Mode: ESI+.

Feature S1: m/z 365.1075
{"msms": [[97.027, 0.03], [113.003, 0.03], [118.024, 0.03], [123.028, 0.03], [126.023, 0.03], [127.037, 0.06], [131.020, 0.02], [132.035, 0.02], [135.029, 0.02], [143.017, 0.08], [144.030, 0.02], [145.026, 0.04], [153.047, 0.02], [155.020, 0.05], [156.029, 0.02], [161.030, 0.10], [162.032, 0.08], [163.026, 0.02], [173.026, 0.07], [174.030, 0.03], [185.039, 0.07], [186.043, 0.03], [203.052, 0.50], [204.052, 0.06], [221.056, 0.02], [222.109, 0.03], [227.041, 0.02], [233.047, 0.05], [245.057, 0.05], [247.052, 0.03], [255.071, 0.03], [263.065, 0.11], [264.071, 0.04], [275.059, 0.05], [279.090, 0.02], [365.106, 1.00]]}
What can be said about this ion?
Tentative composition C12H22NaO11+. (p = 0.84). Elutes at 34 s.
Fragment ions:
  123.028 = C3H7O5+
  127.037 = C4H8NaO3+
  135.029 = C4H7O5+
  143.017 = C2H7O7+
  155.020 = C3H7O7+
  203.052 = C6H12NaO6+ loss of C6H10O5
  227.041 = C6H11O9+ loss of C6H11NaO2
  255.071 = C8H15O9+ loss of C4H7NaO2
  275.059 = C7H15O11+ loss of C5H7Na
  365.106 = precursor

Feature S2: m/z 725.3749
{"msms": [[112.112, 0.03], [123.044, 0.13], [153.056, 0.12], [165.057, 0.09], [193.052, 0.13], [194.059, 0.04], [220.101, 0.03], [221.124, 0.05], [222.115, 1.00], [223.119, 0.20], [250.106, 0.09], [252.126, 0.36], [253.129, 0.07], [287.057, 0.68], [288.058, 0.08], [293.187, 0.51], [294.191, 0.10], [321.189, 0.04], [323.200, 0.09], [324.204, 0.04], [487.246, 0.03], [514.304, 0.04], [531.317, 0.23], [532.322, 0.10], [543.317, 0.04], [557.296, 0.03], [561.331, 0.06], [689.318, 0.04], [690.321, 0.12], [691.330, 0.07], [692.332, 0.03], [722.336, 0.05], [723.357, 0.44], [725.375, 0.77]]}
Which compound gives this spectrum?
Tentative composition C38H53N4O10+. (p = 0.55). Elutes at 128 s.
Fragment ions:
  123.044 = C7H7O2+
  153.056 = C8H9O3+
  221.124 = C7H17N4O4+
  691.330 = C37H47N4O9+ loss of CH6O
  725.375 = precursor

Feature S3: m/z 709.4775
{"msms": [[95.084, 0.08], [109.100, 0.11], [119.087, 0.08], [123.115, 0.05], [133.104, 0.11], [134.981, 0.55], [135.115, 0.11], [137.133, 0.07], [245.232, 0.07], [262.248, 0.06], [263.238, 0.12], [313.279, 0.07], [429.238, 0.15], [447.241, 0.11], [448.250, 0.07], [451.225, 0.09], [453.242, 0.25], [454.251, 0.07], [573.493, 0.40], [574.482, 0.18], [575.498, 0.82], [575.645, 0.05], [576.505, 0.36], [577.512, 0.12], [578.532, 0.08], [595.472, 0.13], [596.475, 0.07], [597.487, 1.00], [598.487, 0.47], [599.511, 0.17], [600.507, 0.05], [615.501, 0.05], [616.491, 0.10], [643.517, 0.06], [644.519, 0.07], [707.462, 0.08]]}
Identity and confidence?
Tentative composition C38H71NaO8P+. (p = 0.76). Elutes at 656 s.
Fragment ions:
  119.087 = C9H11+
  134.981 = CH5NaO4P+
  137.133 = C10H17+
  263.238 = C18H31O+
  451.225 = C22H37NaO6P+
  573.493 = C37H65O4+ loss of CH6NaO4P
  615.501 = C37H68NaO5+ loss of CH3O3P

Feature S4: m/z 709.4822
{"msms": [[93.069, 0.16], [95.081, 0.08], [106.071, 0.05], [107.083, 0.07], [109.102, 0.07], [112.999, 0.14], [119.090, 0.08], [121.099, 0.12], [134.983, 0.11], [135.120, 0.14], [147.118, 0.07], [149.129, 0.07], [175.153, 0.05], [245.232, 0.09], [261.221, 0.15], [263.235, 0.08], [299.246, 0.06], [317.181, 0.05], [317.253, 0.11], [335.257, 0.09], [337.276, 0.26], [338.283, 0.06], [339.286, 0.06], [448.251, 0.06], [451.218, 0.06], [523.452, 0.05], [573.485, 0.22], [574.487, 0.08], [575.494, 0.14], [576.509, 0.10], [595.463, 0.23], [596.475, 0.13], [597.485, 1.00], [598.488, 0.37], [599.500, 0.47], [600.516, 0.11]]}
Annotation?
Tentative composition C40H70O8P+. (p = 0.71). Elutes at 405 s.
Fragment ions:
  93.069 = C7H9+
  109.102 = C8H13+
  112.999 = CH6O4P+
  134.983 = C3H4O4P+
  147.118 = C11H15+
  261.221 = C18H29O+
  263.235 = C18H31O+
  335.257 = C21H35O3+
  337.276 = C21H37O3+
  339.286 = C21H39O3+
Possible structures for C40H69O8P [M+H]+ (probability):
  30% CCC=CCC=CCC=CCCCCCCCC(=O)OC(COC(=O)CCCCCCCC=CCC=CCCCCC)COP(=O)(O)OC
  70% something else

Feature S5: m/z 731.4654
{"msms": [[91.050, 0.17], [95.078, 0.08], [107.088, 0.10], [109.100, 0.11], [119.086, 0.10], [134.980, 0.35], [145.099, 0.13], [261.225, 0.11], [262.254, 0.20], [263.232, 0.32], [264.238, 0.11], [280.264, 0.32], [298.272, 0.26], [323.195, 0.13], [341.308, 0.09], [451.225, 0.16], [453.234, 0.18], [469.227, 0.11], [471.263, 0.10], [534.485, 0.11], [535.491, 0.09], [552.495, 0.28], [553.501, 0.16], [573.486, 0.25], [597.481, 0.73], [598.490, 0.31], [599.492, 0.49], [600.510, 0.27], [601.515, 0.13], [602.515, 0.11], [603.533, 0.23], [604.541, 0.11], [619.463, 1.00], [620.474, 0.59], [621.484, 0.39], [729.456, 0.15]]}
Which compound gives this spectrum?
Tentative composition C42H68O8P+. (p = 0.54). Elutes at 471 s.
Fragment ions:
  109.100 = C8H13+
  119.086 = C9H11+
  341.308 = C21H41O3+
  451.225 = C24H36O6P+
  471.263 = C28H40O4P+
  535.491 = C38H63O+ loss of C4H5O7P
  553.501 = C38H65O2+ loss of C4H3O6P
Possible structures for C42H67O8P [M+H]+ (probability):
  15% CCC=CCC=CCC=CCC=CCC=CCCCC(=O)OC(COC(=O)CCCCCCCC=CCC=CCC=CCC)COP(=O)(O)OC
  10% CCC=CCC=CCC=CCC=CCC=CCCCCCC(=O)OC(COC(=O)CCCCCC=CCC=CCC=CCC)COP(=O)(O)OC
  8% CCC=CCC=CCC=CCC=CCCCCCCC(=O)OC(COC(=O)CCCCC=CCC=CCC=CCC=CCC)COP(=O)(O)OC
  67% something else

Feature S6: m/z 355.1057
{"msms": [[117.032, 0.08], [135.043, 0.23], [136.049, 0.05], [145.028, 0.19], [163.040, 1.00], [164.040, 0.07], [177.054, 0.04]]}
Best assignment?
Likely Chlorogenic Acid, O=C(C=Cc1ccc(O)c(O)c1)OC1CC(O)(C(=O)O)CC(O)C1O (C16H18O9, [M+H]+). (p = 0.87). Elutes at 90 s.
Fragment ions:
  117.032 = C8H5O+
  135.043 = C8H7O2+ from *C=Cc1ccc(O)c(O)c1
  145.028 = C9H5O2+
  163.040 = C9H7O3+ caffeoyl acylium
Possible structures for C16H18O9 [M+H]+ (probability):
  87% Chlorogenic Acid, O=C(C=Cc1ccc(O)c(O)c1)OC1CC(O)(C(=O)O)CC(O)C1O
  4% Cryptochlorogenic acid, O=C(C=Cc1ccc(O)c(O)c1)OC1C(O)CC(O)(C(=O)O)CC1O
  9% something else

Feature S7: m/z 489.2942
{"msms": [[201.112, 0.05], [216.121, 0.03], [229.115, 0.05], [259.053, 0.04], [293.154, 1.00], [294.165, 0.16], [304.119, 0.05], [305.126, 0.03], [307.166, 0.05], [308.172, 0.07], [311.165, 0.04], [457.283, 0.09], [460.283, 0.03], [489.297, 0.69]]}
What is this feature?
Likely formula C30H42O4 ([M+Na]+, ion C30H42NaO4+). This scan alone may not settle the call. (p = 0.79). Elutes at 357 s.

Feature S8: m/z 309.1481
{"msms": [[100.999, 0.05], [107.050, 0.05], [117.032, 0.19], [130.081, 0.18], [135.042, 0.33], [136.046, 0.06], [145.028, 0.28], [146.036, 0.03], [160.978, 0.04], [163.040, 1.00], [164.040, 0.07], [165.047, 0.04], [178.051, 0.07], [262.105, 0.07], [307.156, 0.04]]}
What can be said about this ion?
[M+H]+ of C15H20N2O5; best candidate, uncertain: Caffeoyl lysine, NC(CCCCNC(=O)C=Cc1ccc(O)c(O)c1)C(=O)O. (p = 0.50). Elutes at 47 s.
Fragment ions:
  100.999 = C2HN2O3+
  107.050 = C7H7O+
  135.042 = C8H7O2+ loss of C7H14N2O3
  145.028 = C9H5O2+ loss of C6H16N2O3
  163.040 = C9H7O3+ loss of C6H14N2O2
  178.051 = C9H8NO3+ loss of C6H13NO2
  262.105 = C14H16NO4+ loss of CH5NO
Possible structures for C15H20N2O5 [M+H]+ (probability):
  50% Caffeoyl lysine, NC(CCCCNC(=O)C=Cc1ccc(O)c(O)c1)C(=O)O
  8% NCCCCC(NC(=O)C=Cc1ccc(O)c(O)c1)C(=O)O (in silico)
  42% something else

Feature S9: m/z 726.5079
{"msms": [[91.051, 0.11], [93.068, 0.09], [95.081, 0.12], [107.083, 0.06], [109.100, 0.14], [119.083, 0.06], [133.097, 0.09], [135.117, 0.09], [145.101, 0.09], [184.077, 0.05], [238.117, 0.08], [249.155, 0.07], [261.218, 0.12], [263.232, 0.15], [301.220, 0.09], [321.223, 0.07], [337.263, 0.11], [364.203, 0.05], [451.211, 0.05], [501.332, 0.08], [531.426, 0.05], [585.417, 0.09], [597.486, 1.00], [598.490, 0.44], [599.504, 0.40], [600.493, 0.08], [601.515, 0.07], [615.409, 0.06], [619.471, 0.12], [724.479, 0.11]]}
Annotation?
Tentative composition C40H73NO8P+. Elutes at 457 s.

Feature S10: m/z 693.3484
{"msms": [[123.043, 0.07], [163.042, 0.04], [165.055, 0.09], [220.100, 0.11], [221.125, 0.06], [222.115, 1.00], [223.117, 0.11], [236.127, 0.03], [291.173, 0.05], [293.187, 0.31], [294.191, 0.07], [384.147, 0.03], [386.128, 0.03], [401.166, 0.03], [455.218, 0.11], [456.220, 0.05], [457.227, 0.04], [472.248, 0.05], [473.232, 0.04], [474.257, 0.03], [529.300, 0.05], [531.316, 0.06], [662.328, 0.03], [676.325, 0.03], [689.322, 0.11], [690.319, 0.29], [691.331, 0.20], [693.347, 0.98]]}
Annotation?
Likely O=C(C=Cc1ccc(O)c(O)c1)NCCCN(CCCCNCCCNC(=O)CCc1ccc(O)c(O)c1)C(=O)CCc1ccc(O)c(O)c1 (C37H48N4O9, [M+H]+). (p = 0.72). Elutes at 129 s.
Fragment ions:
  165.055 = C9H9O3+
  221.125 = C7H17N4O4+
  693.347 = precursor
Possible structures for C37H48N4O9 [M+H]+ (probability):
  72% O=C(C=Cc1ccc(O)c(O)c1)NCCCN(CCCCNCCCNC(=O)CCc1ccc(O)c(O)c1)C(=O)CCc1ccc(O)c(O)c1
  28% something else

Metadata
Organisms in the study include: Solanum lycopersicum, Capsicum annuum, Solanum umbelliferum
Instrument: micrOTOF-Q II
Run details: extract: ethyl acetate:methanol:water 2:2:1
Data set: 3D Nightshades MTQ
